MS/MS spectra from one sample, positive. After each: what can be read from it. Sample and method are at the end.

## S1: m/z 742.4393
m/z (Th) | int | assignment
100.076 | 100.00 | C5H10NO+
123.042 | 16.14 | 
129.102 | 25.83 | C6H13N2O+
155.082 | 22.45 | C7H11N2O2+
176.071 | 18.47 | C10H10NO2+
197.129 | 34.59 | C10H17N2O2+
215.140 | 13.48 | C10H19N2O3+
221.092 | 55.86 | C11H13N2O3+
280.228 | 42.68 | C17H30NO2+
348.156 | 57.03 | C17H22N3O5+
366.166 | 11.62 | C17H24N3O6+
401.244 | 24.29 | C23H33N2O4+
434.193 | 15.60 | C21H28N3O7+
500.313 | 13.64 | C28H42N3O5+
528.308 | 52.98 | C29H42N3O6+
546.318 | 36.99 | C29H44N3O7+
562.288 | 24.73 | C27H40N5O8+
742.436 | 42.36 | precursor
C39H60N5O9+; most likely C39H59N5O9 as [M+H]+. No structure assigned. This scan alone may not settle the call. Retention time: 7.8 min.
Possible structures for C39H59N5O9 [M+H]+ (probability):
  CCCCCCCCCCCC(OC(=O)C(CCCCN(O)C(C)=O)NC(=O)c1coc(-c2ccccc2)n1)C(C)C(=O)NC1CCCCN(O)C1=O (in silico), p=0.12
  Nocardimicin C, CCCCCCCCCCCC(OC(=O)C(CCCCN(O)C(C)=O)NC(=O)c1coc(-c2ccccc2O)n1)C(C)C(=O)NC1CCCCNC1=O, p=0.05
  other, p=0.83

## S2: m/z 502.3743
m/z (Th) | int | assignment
109.101 | 10.10 | C8H13+
113.060 | 10.64 | C6H9O2+
121.065 | 41.89 | C8H9O+
123.042 | 16.61 | 
123.081 | 26.10 | 
133.086 | 100.00 | 
137.096 | 9.42 | C9H13O+
147.081 | 18.71 | C10H11O+
149.096 | 14.06 | C10H13O+
165.091 | 78.71 | C10H13O2+
177.112 | 33.13 | 
209.118 | 24.73 | C12H17O3+
247.206 | 22.56 | C17H27O+
271.154 | 11.65 | C14H23O5+
291.232 | 61.43 | 
315.180 | 9.83 | C16H27O6+
359.207 | 47.90 | C18H31O7+
485.347 | 14.33 | C27H49O7+ (NH3 lost)
Tentatively CCCCCCCCCc1ccc(OCCOCCOCCOCCOCCOCCO)cc1 or a related isomer (C27H48O7, [M+NH4]+). Class: Benzene and substituted derivatives. Retention time: 7.8 min.
Possible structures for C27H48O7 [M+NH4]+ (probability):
  CCCCCCCCCc1ccc(OCCOCCOCCOCCOCCOCCO)cc1, p=0.37
  CCCCCCC(C)(C)c1ccc(OCCOCCOCCOCCOCCOCCO)cc1, p=0.29
  CCC(C)CCC(CC)c1ccc(OCCOCCOCCOCCOCCOCCO)cc1, p=0.04
  other, p=0.30

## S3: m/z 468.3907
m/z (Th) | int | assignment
123.042 | 3.20 | 
123.080 | 3.91 | 
123.117 | 3.67 | 
130.086 | 4.48 | 
133.086 | 100.00 | 
134.089 | 4.17 | 
177.112 | 32.45 | 
195.123 | 8.87 | C8H19O5+
239.149 | 9.27 | C10H23O6+
283.176 | 69.19 | C12H27O7+
284.179 | 5.46 | 
311.295 | 17.16 | 
328.321 | 14.29 | 
368.353 | 70.56 | C23H46NO2+
369.356 | 8.75 | 
Best ion formula, uncertain: C24H54NO7+. This scan alone may not settle the call. Retention time: 7.8 min.

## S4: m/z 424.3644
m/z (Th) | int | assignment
123.042 | 6.99 | 
123.081 | 3.83 | 
133.086 | 100.00 | 
137.057 | 3.21 | 
151.097 | 9.77 | C6H15O4+
177.112 | 17.77 | 
195.123 | 9.05 | C8H19O5+
239.149 | 98.44 | C10H23O6+
240.153 | 5.52 | 
Likely Laureth-5, CCCCCCCCCCCCOCCOCCOCCOCCOCCO or a close isomer (C22H46O6, [M+NH4]+). Class: Organooxygen compounds. Retention time: 7.8 min.
Possible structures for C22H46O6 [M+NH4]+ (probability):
  Laureth-5, CCCCCCCCCCCCOCCOCCOCCOCCOCCO, p=0.44
  CCCCCCCCCCC(C)OCCOCCOCCOCCOCCO, p=0.17
  CCCCCCCCCC(CC)OCCOCCOCCOCCOCCO, p=0.04
  CCCCCCCC(CCCC)OCCOCCOCCOCCOCCO, p=0.03
  other, p=0.32

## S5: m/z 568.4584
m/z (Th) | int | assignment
123.042 | 3.02 | 
123.081 | 3.35 | 
123.117 | 21.03 | C9H15+
311.295 | 11.87 | C20H39O2+
368.353 | 100.00 | C23H46NO2+
369.356 | 15.53 | 
394.369 | 4.08 | C25H48NO2+
568.458 | 32.40 | precursor
C33H62NO6+; most likely C33H61NO6 as [M+H]+. No structure assigned. Retention time: 7.9 min.
Possible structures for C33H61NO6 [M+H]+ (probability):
  CCCCCCCCCCCCCCCCCC(=O)OCCN1C(C)(C)CC(OC(=O)CCC(=O)O)CC1(C)C (in silico), p=0.21
  other, p=0.79

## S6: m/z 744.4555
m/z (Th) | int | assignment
100.076 | 100.00 | C5H10NO+
129.102 | 25.73 | C6H13N2O+
155.082 | 24.32 | C7H11N2O2+
176.071 | 18.03 | C10H10NO2+
197.129 | 32.67 | C10H17N2O2+
215.139 | 17.74 | C10H19N2O3+
221.092 | 56.01 | C11H13N2O3+
222.076 | 12.52 | 
282.243 | 38.23 | C17H32NO2+
348.156 | 81.88 | C17H22N3O5+
366.167 | 20.73 | C17H24N3O6+
403.260 | 21.35 | C23H35N2O4+
434.193 | 19.58 | C21H28N3O7+
530.323 | 54.25 | C29H44N3O6+
531.326 | 10.21 | 
548.334 | 38.18 | C29H46N3O7+
562.288 | 30.54 | C27H40N5O8+
744.456 | 47.58 | precursor
C39H62N5O9+; most likely C39H61N5O9 as [M+H]+. No structure assigned. Retention time: 7.9 min.
Possible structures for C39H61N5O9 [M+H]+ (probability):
  CCCCCCCCCCCC(=O)N(O)CCCCC(NC(=O)C1(C)COC(c2ccccc2O)=N1)C(=O)OC(C)CC(=O)NC1CCCCNC1=O (in silico), p=0.10
  other, p=0.90

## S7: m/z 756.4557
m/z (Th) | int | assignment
100.076 | 100.00 | C5H10NO+
129.102 | 26.76 | C6H13N2O+
155.082 | 24.18 | C7H11N2O2+
176.071 | 16.92 | C10H10NO2+
197.129 | 31.32 | C10H17N2O2+
215.140 | 15.61 | C10H19N2O3+
221.093 | 45.97 | C11H13N2O3+
222.077 | 10.82 | 
294.243 | 32.20 | C18H32NO2+
348.156 | 61.57 | C17H22N3O5+
366.167 | 16.67 | C17H24N3O6+
415.260 | 21.42 | C24H35N2O4+
434.193 | 16.66 | C21H28N3O7+
542.324 | 47.07 | C30H44N3O6+
543.327 | 7.93 | 
560.334 | 36.13 | 
562.288 | 23.91 | C27H40N5O8+
756.455 | 43.02 | precursor
C40H62N5O9+; most likely C40H61N5O9 as [M+H]+. No structure assigned. This scan alone may not settle the call. Retention time: 7.9 min.

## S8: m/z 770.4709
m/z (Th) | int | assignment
100.076 | 100.00 | C5H10NO+
129.102 | 27.86 | C6H13N2O+
155.082 | 27.56 | C7H11N2O2+
176.071 | 17.76 | C10H10NO2+
197.129 | 27.54 | C10H17N2O2+
215.139 | 20.47 | C10H19N2O3+
221.093 | 54.54 | C11H13N2O3+
222.077 | 11.19 | 
308.259 | 29.59 | C19H34NO2+
348.156 | 73.97 | C17H22N3O5+
366.167 | 19.01 | C17H24N3O6+
429.275 | 15.39 | C25H37N2O4+
434.193 | 19.14 | C21H28N3O7+
556.339 | 50.59 | C31H46N3O6+
557.342 | 7.58 | 
562.288 | 27.29 | C27H40N5O8+
574.350 | 30.66 | 
770.471 | 41.26 | precursor
Best ion formula, uncertain: C41H64N5O9+. Retention time: 8.0 min.
Possible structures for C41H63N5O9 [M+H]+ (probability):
  CCCCCCCCCCCC=CC(=O)N(O)CCCCC(NC(=O)C1(C)COC(c2ccccc2O)=N1)C(=O)OC(C)CC(=O)NC1CCCCNC1=O (in silico), p=0.10
  CCCCCCCCCCCC=CC(=O)N(O)CCCCC(NC(=O)C1N=C(c2ccccc2O)OC1C)C(=O)OC(C)CC(=O)NC1CCCCNC1=O (in silico), p=0.03
  other, p=0.87

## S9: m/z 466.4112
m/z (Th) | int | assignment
101.060 | 8.41 | C5H9O2+
109.101 | 10.89 | C8H13+
111.081 | 9.55 | C7H11O+
113.060 | 12.63 | C6H9O2+
115.076 | 13.89 | C6H11O2+
123.042 | 17.13 | 
123.081 | 19.02 | 
123.117 | 8.49 | C9H15+
133.086 | 97.95 | 
137.057 | 6.73 | 
177.089 | 5.98 | 
177.112 | 19.90 | 
195.123 | 12.54 | C8H19O5+
221.115 | 5.98 | 
237.110 | 6.49 | 
239.149 | 100.00 | C10H23O6+
283.175 | 7.59 | 
337.163 | 5.99 | 
Best ion formula, uncertain: C25H56NO6+. Retention time: 8.1 min.
Possible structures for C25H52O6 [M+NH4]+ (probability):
  CCCCCCCCCCCCCCCOCCOCCOCCOCCOCCO, p=0.22
  CCCCCCCCCCCCCC(C)OCCOCCOCCOCCOCCO (in silico), p=0.03
  other, p=0.75

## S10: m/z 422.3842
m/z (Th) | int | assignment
107.070 | 4.19 | C4H11O3+
109.065 | 4.00 | C7H9O+
109.101 | 4.05 | C8H13+
113.060 | 3.66 | 
115.076 | 3.21 | 
123.042 | 5.97 | 
123.081 | 5.83 | 
133.086 | 44.87 | 
134.089 | 3.72 | 
151.097 | 7.18 | C6H15O4+
177.113 | 9.36 | 
195.123 | 100.00 | C8H19O5+
196.126 | 4.26 | 
239.149 | 6.33 | 
381.189 | 3.15 | 
C23H52NO5+; most likely C23H48O5 as [M+NH4]+. No structure assigned. Retention time: 8.1 min.
Possible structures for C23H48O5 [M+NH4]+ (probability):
  2-[2-[2-(2-pentadecoxyethoxy)ethoxy]ethoxy]ethanol, CCCCCCCCCCCCCCCOCCOCCOCCOCCO, p=0.48
  other, p=0.52

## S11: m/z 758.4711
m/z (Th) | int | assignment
100.076 | 100.00 | C5H10NO+
129.102 | 24.24 | C6H13N2O+
155.082 | 26.73 | C7H11N2O2+
176.071 | 18.38 | C10H10NO2+
197.129 | 35.16 | C10H17N2O2+
215.139 | 19.18 | C10H19N2O3+
221.092 | 53.37 | C11H13N2O3+
222.077 | 10.15 | 
296.259 | 34.06 | C18H34NO2+
348.156 | 76.66 | C17H22N3O5+
366.167 | 21.62 | C17H24N3O6+
417.275 | 22.25 | C24H37N2O4+
434.193 | 21.31 | C21H28N3O7+
544.339 | 49.44 | C30H46N3O6+
545.342 | 9.97 | 
562.288 | 33.35 | C27H40N5O8+
562.350 | 33.84 | 
758.471 | 48.61 | precursor
C40H64N5O9+; most likely C40H63N5O9 as [M+H]+. No structure assigned. This scan alone may not settle the call. Retention time: 8.1 min.

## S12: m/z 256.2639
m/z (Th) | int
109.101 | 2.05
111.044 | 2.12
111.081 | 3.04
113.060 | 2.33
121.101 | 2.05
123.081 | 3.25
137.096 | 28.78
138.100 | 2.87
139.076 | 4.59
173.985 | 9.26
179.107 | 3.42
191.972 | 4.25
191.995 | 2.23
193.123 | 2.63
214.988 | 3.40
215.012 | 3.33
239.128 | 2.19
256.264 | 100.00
No annotation. Retention time: 8.1 min.

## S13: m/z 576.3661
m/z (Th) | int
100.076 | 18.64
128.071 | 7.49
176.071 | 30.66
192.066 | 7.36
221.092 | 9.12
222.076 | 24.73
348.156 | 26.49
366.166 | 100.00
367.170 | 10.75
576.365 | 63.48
Tentative formulas, best first: C31H50N3O7+ 0.53. The first would be C31H49N3O7 as [M+H]+. Under C31H50N3O7+: peaks explained: 366.166 C17H24N3O6+, 348.156 C17H22N3O5+, 222.076 C11H12NO4+, 221.092 C11H13N2O3+, 192.066 C10H10NO3+, 176.071 C10H10NO2+, 128.071 C6H10NO2+, 100.076 C5H10NO+. Retention time: 8.1 min.

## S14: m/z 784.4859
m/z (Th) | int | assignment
100.076 | 100.00 | C5H10NO+
129.102 | 23.60 | C6H13N2O+
155.082 | 22.14 | C7H11N2O2+
176.071 | 17.25 | C10H10NO2+
197.129 | 27.56 | C10H17N2O2+
215.139 | 15.80 | C10H19N2O3+
221.092 | 52.54 | C11H13N2O3+
222.077 | 9.89 | 
322.275 | 24.95 | C20H36NO2+
348.156 | 70.02 | C17H22N3O5+
366.167 | 18.76 | C17H24N3O6+
434.193 | 17.25 | C21H28N3O7+
443.291 | 12.43 | C26H39N2O4+
562.288 | 26.61 | C27H40N5O8+
570.355 | 45.29 | C32H48N3O6+
571.357 | 6.93 | 
588.366 | 34.16 | 
784.487 | 37.38 | precursor
Best ion formula, uncertain: C42H66N5O9+. Retention time: 8.2 min.

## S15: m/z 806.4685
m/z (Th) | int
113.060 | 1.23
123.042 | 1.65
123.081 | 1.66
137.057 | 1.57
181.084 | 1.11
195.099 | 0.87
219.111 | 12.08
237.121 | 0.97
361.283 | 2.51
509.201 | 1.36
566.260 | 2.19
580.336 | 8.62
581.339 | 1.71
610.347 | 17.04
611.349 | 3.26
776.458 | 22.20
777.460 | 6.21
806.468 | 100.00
Mass differences fit CH2O to 776.458. Small ions: 113.060 C6H9O2+. Retention time: 8.2 min.

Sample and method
Organism: Streptomyces sp.
Acquired on: Q Exactive
Medium: ISP-2 agar
Time: 14 days
Method: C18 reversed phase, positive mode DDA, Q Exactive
Material: culture extract
Extract: methanol
Study: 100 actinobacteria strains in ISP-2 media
